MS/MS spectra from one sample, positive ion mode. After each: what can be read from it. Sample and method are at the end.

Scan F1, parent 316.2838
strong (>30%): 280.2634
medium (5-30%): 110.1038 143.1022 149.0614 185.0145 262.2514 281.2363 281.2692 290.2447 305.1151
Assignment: Ion C18H38NO3+, likely [M+H]+ of C18H37NO3; structure open. Retention 293 s.

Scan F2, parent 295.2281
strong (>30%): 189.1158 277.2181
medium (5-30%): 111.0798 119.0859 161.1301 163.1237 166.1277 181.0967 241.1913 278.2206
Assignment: Precursor loses H2O to 277.2181. Fragments with one fitting formula: 119.0859 C9H11+. Formula: undetermined. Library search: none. Retention 249 s.

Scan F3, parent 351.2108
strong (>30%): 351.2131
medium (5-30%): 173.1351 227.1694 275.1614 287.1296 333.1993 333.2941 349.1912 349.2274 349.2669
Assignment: Ion formula probably C18H32NaO5+. This ion alone may not settle the call. Retention 263 s.

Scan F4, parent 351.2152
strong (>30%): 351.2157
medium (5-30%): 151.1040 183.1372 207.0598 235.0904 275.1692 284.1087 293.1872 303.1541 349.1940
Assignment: Ion formula probably C20H31O5+. A better scan would help confirm this. Retention 212 s.

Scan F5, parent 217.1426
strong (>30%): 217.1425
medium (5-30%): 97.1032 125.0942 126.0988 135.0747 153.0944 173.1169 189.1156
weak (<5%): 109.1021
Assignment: Ion C11H21O4+, likely [M+H]+ of C11H20O4; structure open. Retention 256 s.

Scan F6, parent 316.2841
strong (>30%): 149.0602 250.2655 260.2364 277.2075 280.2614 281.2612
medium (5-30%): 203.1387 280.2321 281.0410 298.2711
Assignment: A weak lead: Cer 18:0;O2, C18H37NO3, [M+H]+. Retention 292 s.

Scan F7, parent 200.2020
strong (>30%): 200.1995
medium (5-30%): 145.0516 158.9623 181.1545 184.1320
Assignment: Ion formula probably C12H26NO+. A better scan would help confirm this. Retention 215 s.

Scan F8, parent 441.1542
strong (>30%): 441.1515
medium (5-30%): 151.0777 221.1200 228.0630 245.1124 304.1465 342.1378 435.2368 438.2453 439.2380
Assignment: Ion formula probably C22H26NaO8+. A better scan would help confirm this. Retention 217 s.

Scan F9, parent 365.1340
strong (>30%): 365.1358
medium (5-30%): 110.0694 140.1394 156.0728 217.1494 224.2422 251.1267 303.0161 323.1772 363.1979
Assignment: Ion formula probably C20H22NaO5+. This ion alone may not settle the call. Retention 306 s.

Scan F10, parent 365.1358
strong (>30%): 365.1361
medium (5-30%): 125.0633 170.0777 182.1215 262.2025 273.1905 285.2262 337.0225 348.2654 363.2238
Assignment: Ion formula probably C20H22NaO5+. This ion alone may not settle the call. Retention 303 s.

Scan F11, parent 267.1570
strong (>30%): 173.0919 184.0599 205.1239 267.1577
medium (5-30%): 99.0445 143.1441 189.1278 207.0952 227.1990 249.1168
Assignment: The ion is C15H23O4+. A better scan would help confirm this. Retention 212 s.

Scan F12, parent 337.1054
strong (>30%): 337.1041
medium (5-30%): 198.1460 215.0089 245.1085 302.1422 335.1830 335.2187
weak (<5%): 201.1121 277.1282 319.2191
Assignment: Ion formula probably C18H18NaO5+. This ion alone may not settle the call. Retention 221 s.

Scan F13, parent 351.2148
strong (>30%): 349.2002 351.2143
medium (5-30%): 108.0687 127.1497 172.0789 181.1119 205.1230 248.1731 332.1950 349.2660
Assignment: Ion formula probably C20H31O5+. A better scan would help confirm this. Retention 255 s.

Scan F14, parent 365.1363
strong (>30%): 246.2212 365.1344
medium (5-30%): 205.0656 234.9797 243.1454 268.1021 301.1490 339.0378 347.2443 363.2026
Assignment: The ion is C20H22NaO5+. This ion alone may not settle the call. Some main peaks are unassigned, so the spectrum may be mixed. Retention 293 s.

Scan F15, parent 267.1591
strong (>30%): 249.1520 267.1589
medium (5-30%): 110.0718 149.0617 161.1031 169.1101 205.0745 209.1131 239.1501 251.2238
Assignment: Ion formula probably C15H23O4+. A better scan would help confirm this. Retention 214 s.

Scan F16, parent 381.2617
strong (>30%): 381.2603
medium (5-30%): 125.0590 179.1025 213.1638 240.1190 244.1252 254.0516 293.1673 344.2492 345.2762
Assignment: Ion formula probably C22H37O5+. A better scan would help confirm this. Some main peaks are unassigned, so the spectrum may be mixed. Retention 310 s.

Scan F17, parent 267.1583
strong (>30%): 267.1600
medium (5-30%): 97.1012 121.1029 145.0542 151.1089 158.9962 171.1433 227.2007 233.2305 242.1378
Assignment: Ion formula probably C15H23O4+. A better scan would help confirm this. Retention 212 s.

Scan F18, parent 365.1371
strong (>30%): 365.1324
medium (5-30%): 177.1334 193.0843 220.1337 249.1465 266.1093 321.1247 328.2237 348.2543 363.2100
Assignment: Ion formula probably C20H22NaO5+. This ion alone may not settle the call. Retention 302 s.

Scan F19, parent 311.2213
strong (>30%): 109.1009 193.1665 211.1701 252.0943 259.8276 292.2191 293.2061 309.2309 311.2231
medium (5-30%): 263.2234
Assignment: Ion C18H31O4+, likely [M+H]+ of C18H30O4; structure open. Some main peaks are unassigned, so the spectrum may be mixed. Retention 224 s.

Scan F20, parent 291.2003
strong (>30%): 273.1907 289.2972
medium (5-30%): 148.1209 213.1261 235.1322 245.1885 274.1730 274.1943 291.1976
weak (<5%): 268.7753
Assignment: Ion formula probably C15H31O3S+. A better scan would help confirm this. Retention 284 s.

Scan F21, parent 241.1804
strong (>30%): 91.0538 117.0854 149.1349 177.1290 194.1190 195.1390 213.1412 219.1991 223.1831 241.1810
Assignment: The ion is C14H25O3+. A better scan would help confirm this. Retention 310 s.

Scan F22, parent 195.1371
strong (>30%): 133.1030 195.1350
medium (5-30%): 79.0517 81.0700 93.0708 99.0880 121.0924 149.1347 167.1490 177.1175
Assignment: Fragments with one fitting formula: 93.0708 C7H9+, 81.0700 C6H9+. Formula: undetermined. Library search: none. Retention 250 s.

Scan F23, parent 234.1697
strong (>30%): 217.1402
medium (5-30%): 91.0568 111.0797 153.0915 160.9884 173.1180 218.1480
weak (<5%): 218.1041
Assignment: The ion is C11H24NO4+. A better scan would help confirm this. Retention 259 s.

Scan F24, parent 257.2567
strong (>30%): 212.2003 [C13H26NO+ loss of C2H7N] 257.2587 [C15H33N2O+ precursor]
medium (5-30%): 163.0784 213.2071
weak (<5%): 105.0342 110.1067 123.1177 155.1450 179.1081 184.1662
Assignment: Ion C15H33N2O+, likely [M+H]+ of C15H32N2O; structure open. A better scan would help confirm this. Retention 242 s.
Possible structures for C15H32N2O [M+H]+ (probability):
  N-[3-(dimethylamino)propyl]decanamide, CCCCCCCCCC(=O)NCCCN(C)C (20%)
  N-[2-(dimethylamino)ethyl]undecanamide, CCCCCCCCCCC(=O)NCCN(C)C (6%)
  other (74%)

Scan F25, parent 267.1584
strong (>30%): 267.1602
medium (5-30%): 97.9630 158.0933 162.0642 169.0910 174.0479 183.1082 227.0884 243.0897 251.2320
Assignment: The ion is C15H23O4+. A better scan would help confirm this. Retention 226 s.

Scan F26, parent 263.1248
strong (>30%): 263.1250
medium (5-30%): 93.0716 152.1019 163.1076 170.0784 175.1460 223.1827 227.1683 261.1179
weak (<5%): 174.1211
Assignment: Ion formula probably C13H20NaO4+. A better scan would help confirm this. Retention 274 s.

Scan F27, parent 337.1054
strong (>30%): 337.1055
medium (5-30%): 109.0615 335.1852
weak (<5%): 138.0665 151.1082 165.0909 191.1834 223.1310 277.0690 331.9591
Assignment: Ion formula probably C18H18NaO5+. This ion alone may not settle the call. Retention 211 s.

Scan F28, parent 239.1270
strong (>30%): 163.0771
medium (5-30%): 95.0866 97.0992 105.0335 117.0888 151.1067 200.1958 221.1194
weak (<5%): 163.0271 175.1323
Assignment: The ion is C13H19O4+. A better scan would help confirm this. Some main peaks are unassigned, so the spectrum may be mixed. Retention 245 s.

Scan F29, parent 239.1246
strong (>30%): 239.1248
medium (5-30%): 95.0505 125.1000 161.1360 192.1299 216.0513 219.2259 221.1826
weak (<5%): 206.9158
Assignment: Ion formula probably C11H20NaO4+. A better scan would help confirm this. Retention 293 s.

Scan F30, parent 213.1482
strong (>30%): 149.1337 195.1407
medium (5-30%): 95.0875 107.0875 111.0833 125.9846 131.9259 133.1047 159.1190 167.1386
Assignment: The ion is C12H21O3+. A better scan would help confirm this. Some main peaks are unassigned, so the spectrum may be mixed. Retention 251 s.

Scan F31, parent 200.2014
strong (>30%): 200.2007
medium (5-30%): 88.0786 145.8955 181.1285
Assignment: Ion formula probably C12H26NO+. Retention 262 s.

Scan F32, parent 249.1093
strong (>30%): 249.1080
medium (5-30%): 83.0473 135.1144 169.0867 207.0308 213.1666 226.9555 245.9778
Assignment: Ion C12H18NaO4+, likely [M+Na]+ of C12H18O4; structure open. Retention 222 s.

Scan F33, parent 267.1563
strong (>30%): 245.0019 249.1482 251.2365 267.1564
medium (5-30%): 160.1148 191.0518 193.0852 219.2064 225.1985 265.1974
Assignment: Ion formula probably C15H23O4+. A better scan would help confirm this. Retention 237 s.

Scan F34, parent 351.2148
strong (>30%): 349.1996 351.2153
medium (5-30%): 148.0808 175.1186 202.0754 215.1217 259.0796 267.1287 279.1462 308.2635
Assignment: Ion formula probably C20H31O5+. A better scan would help confirm this. Retention 214 s.

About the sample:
Source: Homo sapiens
MS platform: maXis
Preparation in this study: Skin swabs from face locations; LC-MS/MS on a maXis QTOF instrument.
Run details: material: facial skin swab; time: day 14, 24 hours after use; treatment: Colgate facial cleanser
Title: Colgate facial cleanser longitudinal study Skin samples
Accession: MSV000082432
